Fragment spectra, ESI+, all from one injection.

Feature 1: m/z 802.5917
{57.0340, 100} <C3H5O+>
{157.1225, 45} <C9H17O2+>
{59.0497, 30} <C3H7O+>
{115.0756, 19} <C6H11O2+>
{99.0806, 17} <C6H11O+>
{89.0598, 6} <C4H9O2+>
{101.0962, 6} <C6H13O+>
{97.0648, 5} <C6H9O+>
{81.0700, 5} <C6H9+>
{117.0907, 5} <C6H13O2+>
{154.1311, 3}
{301.3139, 3}
{253.1540, 3}
{228.1146, 3}
{175.1327, 3}
Interpretation: Tentative composition C40H84NO14+. Eluted at 11.2 min.

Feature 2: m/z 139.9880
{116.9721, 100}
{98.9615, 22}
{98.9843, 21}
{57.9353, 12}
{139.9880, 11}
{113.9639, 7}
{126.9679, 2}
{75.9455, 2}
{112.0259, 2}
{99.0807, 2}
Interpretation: Likely inorganic or metal-containing ion. Eluted at 11.2 min.

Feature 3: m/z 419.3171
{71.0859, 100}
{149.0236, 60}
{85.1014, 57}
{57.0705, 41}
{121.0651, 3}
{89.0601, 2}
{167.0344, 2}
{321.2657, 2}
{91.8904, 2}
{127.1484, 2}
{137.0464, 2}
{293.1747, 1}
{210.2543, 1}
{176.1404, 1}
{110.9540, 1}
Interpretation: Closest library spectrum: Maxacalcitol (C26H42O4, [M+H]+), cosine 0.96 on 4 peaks; too weak to name it. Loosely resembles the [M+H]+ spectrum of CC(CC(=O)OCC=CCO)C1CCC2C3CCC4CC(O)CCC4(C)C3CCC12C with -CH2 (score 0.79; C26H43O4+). Formula candidates: C26H43O4+ (87% of fragment height). By mass alone: 85.1014 C6H13+, 71.0859 C5H11+, 57.0705 C4H9+. Eluted at 11.3 min.

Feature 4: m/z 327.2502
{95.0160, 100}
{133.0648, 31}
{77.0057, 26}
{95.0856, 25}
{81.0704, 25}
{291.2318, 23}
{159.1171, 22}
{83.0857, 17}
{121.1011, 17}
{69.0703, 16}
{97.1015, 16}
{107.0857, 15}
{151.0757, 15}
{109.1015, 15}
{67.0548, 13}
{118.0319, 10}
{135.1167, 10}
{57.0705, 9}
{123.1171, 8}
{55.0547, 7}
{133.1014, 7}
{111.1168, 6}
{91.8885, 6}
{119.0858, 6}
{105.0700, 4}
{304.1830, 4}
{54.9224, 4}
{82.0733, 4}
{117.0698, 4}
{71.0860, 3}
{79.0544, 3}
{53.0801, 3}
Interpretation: By mass alone: 123.1171 C9H15+, 121.1011 C9H13+, 119.0858 C9H11+, 111.1168 C8H15+, 109.1015 C8H13+, 107.0857 C8H11+, 97.1015 C7H13+, 95.0856 C7H11+, 83.0857 C6H11+, 81.0704 C6H9+, 69.0703 C5H9+, 67.0548 C5H7+, 57.0705 C4H9+, 55.0547 C4H7+. Eluted at 11.3 min.

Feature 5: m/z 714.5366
{57.0341, 100} <C3H5O+>
{157.1226, 45} <C9H17O2+>
{59.0497, 39} <C3H7O+>
{115.0755, 21} <C6H11O2+>
{99.0806, 19} <C6H11O+>
{117.0911, 8} <C6H13O2+>
{101.0962, 7} <C6H13O+>
{81.0701, 6} <C6H9+>
{97.0649, 4}
{215.1652, 3}
{175.1334, 2}
{87.0444, 2}
{233.1755, 1}
{91.8859, 1}
{159.1383, 1}
{91.8909, 1}
{69.0704, 1}
Interpretation: Tentative composition C36H76NO12+. Eluted at 11.3 min.
Ranked candidates for C36H72O12 [M+NH4]+: C=CCOCC(C)OCC(C)OCC(C)OCC(C)OCC(C)OCC(C)OCC(C)OCC(C)OCC(C)OCC(C)OCC(C)O (in silico): 14% | other: 86%

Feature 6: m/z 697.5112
{57.0341, 100} <C3H5O+>
{157.1226, 39} <C9H17O2+>
{59.0497, 38} <C3H7O+>
{115.0756, 19} <C6H11O2+>
{99.0806, 15} <C6H11O+>
{117.0910, 7} <C6H13O2+>
{81.0701, 6} <C6H9+>
{101.0963, 6} <C6H13O+>
{97.0650, 4}
{215.1656, 3}
{87.0442, 2}
{175.1339, 2}
{53.0029, 1}
{464.6718, 1}
{342.0585, 1}
{656.0594, 1}
{55.0549, 1}
{75.8960, 1}
Interpretation: Tentative composition C36H73O12+. Eluted at 11.3 min.
Ranked candidates: PPG (12), CC(O)COC(C)COC(C)COC(C)COC(C)COC(C)COC(C)COC(C)COC(C)COC(C)COC(C)COC(C)CO as [M+H-H2O]+: 11% | C=CCOCC(C)OCC(C)OCC(C)OCC(C)OCC(C)OCC(C)OCC(C)OCC(C)OCC(C)OCC(C)OCC(C)O as [M+H]+ (in silico): 6% | C=CCOC(C)COC(C)COC(C)COC(C)COC(C)COC(C)COC(C)COC(C)COC(C)COC(C)COC(C)CO as [M+H]+ (in silico): 5% | C=CCOCC(C)OCC(C)OCC(C)OCC(C)OCC(C)O as [2M+H]+: 5% | other: 73%

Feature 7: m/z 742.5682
{57.0341, 100} <C3H5O+>
{157.1224, 44} <C9H17O2+>
{59.0497, 43} <C3H7O+>
{99.0806, 30} <C6H11O+>
{115.0757, 20} <C6H11O2+>
{117.0912, 10} <C6H13O2+>
{101.0962, 8} <C6H13O+>
{81.0700, 8} <C6H9+>
{91.8905, 5}
{96.0583, 4}
{215.1630, 4}
{91.8858, 4}
{379.1402, 4}
{97.0647, 4}
{87.0440, 4}
{443.2015, 4}
{207.7607, 4}
{173.9559, 4}
{371.2074, 3}
{175.1525, 3}
{175.1344, 3}
{72.9843, 3}
Interpretation: Tentative composition C38H80NO12+. Eluted at 11.3 min.
Ranked candidates for C38H76O12 [M+NH4]+: C=CCOC(C)COC(C)COC(C)COC(C)COC(C)COC(C)COC(C)COC(C)COC(C)COC(C)COC(C)COCC (in silico): 14% | other: 86%

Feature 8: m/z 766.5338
{89.0599, 100} <C4H9O2+>
{133.0861, 52} <C6H13O3+>
{87.0443, 40} <C4H7O2+>
{71.0860, 30} <C5H11+>
{85.1013, 21} <C6H13+>
{291.2323, 21} <C19H31O2+>
{247.2060, 20} <C17H27O+>
{57.0704, 19} <C4H9+>
{121.0648, 18} <C8H9O+>
{177.1121, 18} <C8H17O4+>
{131.0708, 8} <C6H11O3+>
{149.0962, 7} <C10H13O+>
{335.2543, 7}
{147.0810, 7} <C10H11O+>
{59.0497, 6} <C3H7O+>
{514.7604, 6}
{74.0954, 5}
{389.1068, 5}
{526.0966, 5}
{247.7887, 5}
{475.0045, 5}
{61.9451, 4}
Interpretation: [M+NH4]+ of C39H72O13; a weak lead is CCCCCCCCCc1ccc(OCCOCCOCCOCCOCCOCCOCCOCCOCCOCCOCCOCCO)cc1 or something close to it. Eluted at 11.3 min.
Ranked candidates for C39H72O13 [M+NH4]+: CCCCCCCCCc1ccc(OCCOCCOCCOCCOCCOCCOCCOCCOCCOCCOCCOCCO)cc1: 34% | CCCCCCC(C)(C)c1ccc(OCCOCCOCCOCCOCCOCCOCCOCCOCCOCCOCCOCCO)cc1: 10% | CCC(C)CCC(CC)c1ccc(OCCOCCOCCOCCOCCOCCOCCOCCOCCOCCOCCOCCO)cc1: 6% | CCCCC(CCCC)c1ccc(OCCOCCOCCOCCOCCOCCOCCOCCOCCOCCOCCOCCO)cc1: 3% | other: 47%

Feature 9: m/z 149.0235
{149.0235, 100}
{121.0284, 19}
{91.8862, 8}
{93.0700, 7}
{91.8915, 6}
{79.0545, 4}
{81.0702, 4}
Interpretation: The ion is C8H5O3+. Eluted at 11.3 min.

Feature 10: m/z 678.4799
{89.0599, 100} <C4H9O2+>
{133.0860, 62} <C6H13O3+>
{71.0859, 36} <C5H11+>
{291.2324, 24} <C19H31O2+>
{85.1014, 22} <C6H13+>
{87.0443, 21} <C4H7O2+>
{247.2061, 21} <C17H27O+>
{57.0704, 15} <C4H9+>
{121.0649, 14} <C8H9O+>
{177.1122, 13} <C8H17O4+>
{147.0809, 10} <C10H11O+>
{165.0911, 9} <C10H13O2+>
{149.0962, 7} <C10H13O+>
{131.0706, 6} <C6H11O3+>
{59.0497, 6} <C3H7O+>
{73.0651, 5} <C4H9O+>
{135.0805, 4} <C9H11O+>
{91.8879, 4}
{335.2574, 4}
{273.2216, 4}
{209.1174, 3}
{117.0911, 3}
{163.1122, 3}
{175.0973, 3}
{93.0701, 3}
{91.0542, 2}
{407.7950, 2}
{317.2424, 2}
{599.3595, 2}
{179.0745, 2}
{168.0951, 2}
{173.0973, 2}
{193.1234, 2}
{53.9987, 2}
Interpretation: [M+NH4]+ of C35H64O11; a weak lead is CCCCCCCCCc1ccc(OCCOCCOCCOCCOCCOCCOCCOCCOCCOCCO)cc1 or something close to it. Eluted at 11.3 min.
Ranked candidates for C35H64O11 [M+NH4]+: CCCCCCCCCc1ccc(OCCOCCOCCOCCOCCOCCOCCOCCOCCOCCO)cc1: 17% | CCCCCCC(C)(C)c1ccc(OCCOCCOCCOCCOCCOCCOCCOCCOCCOCCO)cc1: 14% | CC(C)CC(C)CC(C)c1ccc(OCCOCCOCCOCCOCCOCCOCCOCCOCCOCCO)cc1: 6% | other: 63%

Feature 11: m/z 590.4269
{89.0599, 100}
{133.0861, 79}
{291.2323, 45} <C19H31O2+>
{71.0860, 41} <C5H11+>
{121.0649, 25} <C8H9O+>
{85.1014, 25} <C6H13+>
{247.2066, 21} <C17H27O+>
{57.0704, 18} <C4H9+>
{165.0910, 17} <C10H13O2+>
{177.1123, 16}
{87.0443, 14} <C4H7O2+>
{147.0809, 13} <C10H11O+>
{209.1183, 9} <C12H17O3+>
{149.0972, 7} <C10H13O+>
{163.1122, 6} <C11H15O+>
{447.2631, 5}
{573.4034, 5}
{91.8870, 5}
{167.1072, 4}
{59.0498, 4}
{135.0807, 4}
{476.5635, 4}
{489.2068, 4}
{174.0417, 3}
{152.0345, 3}
{295.9670, 3}
{315.1145, 3}
{335.2596, 3}
{92.8629, 3}
{273.2228, 3}
{202.0808, 3}
{158.8702, 3}
{182.8126, 3}
Interpretation: [M+NH4]+ of C31H56O9; a weak lead is CCCCCCCCCc1ccc(OCCOCCOCCOCCOCCOCCOCCOCCO)cc1 or something close to it. Eluted at 11.4 min.
Ranked candidates for C31H56O9 [M+NH4]+: CCCCCCCCCc1ccc(OCCOCCOCCOCCOCCOCCOCCOCCO)cc1: 30% | CCCCCCC(C)(C)c1ccc(OCCOCCOCCOCCOCCOCCOCCOCCO)cc1: 20% | other: 50%

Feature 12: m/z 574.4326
{89.0599, 100}
{133.0861, 80}
{71.0860, 41} <C5H11+>
{121.0650, 35} <C8H9O+>
{291.2318, 29} <C19H31O2+>
{165.0911, 26} <C10H13O2+>
{574.4307, 20} <C31H60NO8+ precursor>
{403.2325, 19} <C20H35O8+>
{85.1015, 19} <C6H13+>
{177.1123, 18}
{247.2060, 16} <C17H27O+>
{57.0705, 14} <C4H9+>
{529.3731, 14} <C29H53O8+>
{147.0808, 10} <C10H11O+>
{87.0442, 9} <C4H7O2+>
{335.2581, 9}
{209.1173, 8} <C12H17O3+>
{131.0702, 6} <C6H11O3+>
{149.0961, 4} <C10H13O+>
Interpretation: [M+NH4]+ of C31H56O8; a weak lead is CCCCCCCCCc1ccc(OCCOCCOCCOCCOCCOCCOCCOCC)cc1 or something close to it. Eluted at 11.4 min.

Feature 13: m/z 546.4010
{89.0599, 100}
{133.0861, 58}
{71.0859, 40} <C5H11+>
{121.0650, 34} <C8H9O+>
{85.1014, 25} <C6H13+>
{165.0916, 24} <C10H13O2+>
{291.2320, 22} <C19H31O2+>
{247.2062, 18} <C17H27O+>
{403.2339, 14} <C20H35O8+>
{57.0706, 13} <C4H9+>
{177.1132, 12}
{87.0446, 12} <C4H7O2+>
{147.0814, 10} <C10H11O+>
{209.1177, 10} <C12H17O3+>
{149.0968, 7} <C10H13O+>
{335.2600, 6}
{91.8896, 6}
{529.3715, 6}
{59.0498, 6} <C3H7O+>
{93.0704, 4} <C7H9+>
{69.0704, 4}
{362.9233, 4}
{519.0828, 3}
{352.8037, 3}
{315.1786, 3}
{273.2226, 3}
{79.0257, 3}
Interpretation: [M+NH4]+ of C29H52O8; a weak lead is CCCCCCCCCc1ccc(OCCOCCOCCOCCOCCOCCOCCO)cc1 or something close to it. Eluted at 11.4 min.
Ranked candidates for C29H52O8 [M+NH4]+: CCCCCCCCCc1ccc(OCCOCCOCCOCCOCCOCCOCCO)cc1: 22% | CCCCCCC(C)(C)c1ccc(OCCOCCOCCOCCOCCOCCOCCO)cc1: 18% | other: 60%

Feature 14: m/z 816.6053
{57.0341, 100} <C3H5O+>
{157.1226, 39} <C9H17O2+>
{59.0497, 30} <C3H7O+>
{115.0756, 20} <C6H11O2+>
{99.0804, 15} <C6H11O+>
{81.0703, 9} <C6H9+>
{117.0910, 5} <C6H13O2+>
{91.8884, 4}
{97.0647, 3}
{584.1546, 3}
{240.8495, 3}
{98.9306, 3}
{55.9030, 2}
Interpretation: Tentative composition C41H86NO14+. Eluted at 11.4 min.

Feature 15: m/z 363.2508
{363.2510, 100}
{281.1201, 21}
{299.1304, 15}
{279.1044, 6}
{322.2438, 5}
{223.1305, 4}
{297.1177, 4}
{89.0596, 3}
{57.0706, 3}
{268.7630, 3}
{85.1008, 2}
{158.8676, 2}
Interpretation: Tentative composition C20H36NaO4+. A better scan would help confirm this. Eluted at 11.4 min.

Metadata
Acquired on: Q Exactive
Method: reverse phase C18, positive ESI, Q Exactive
Extract: methanol-water 4:1
Material: Burger
Project: Burger ingredients common human diet
Tags: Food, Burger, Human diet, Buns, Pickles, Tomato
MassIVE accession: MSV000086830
